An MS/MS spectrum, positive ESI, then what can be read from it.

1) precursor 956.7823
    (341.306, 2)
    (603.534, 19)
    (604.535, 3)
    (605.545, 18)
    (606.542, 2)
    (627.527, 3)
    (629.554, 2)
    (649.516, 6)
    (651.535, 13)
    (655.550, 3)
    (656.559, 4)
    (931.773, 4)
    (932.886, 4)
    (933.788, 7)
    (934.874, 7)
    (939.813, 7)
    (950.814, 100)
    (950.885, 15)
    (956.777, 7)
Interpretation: Ion formula probably C57H107NNaO8+. This ion alone may not settle the call. Much of the strong signal is not assigned to this ion. Retention 638 s.

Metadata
Organism or sample type: Mus musculus
Preparation in this study: Plasma from 10-month-old offspring analysed by untargeted QTOF LC-MS; pooled plasma, experiment pool and lipid standard runs included.
Sample metadata: treatment: maternal Western diet plus BPA; time: 10 months; material: plasma
Title: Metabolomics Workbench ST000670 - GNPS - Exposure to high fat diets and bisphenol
Keywords: Metabolomics Workbench, ST000670, MS analysis
Repository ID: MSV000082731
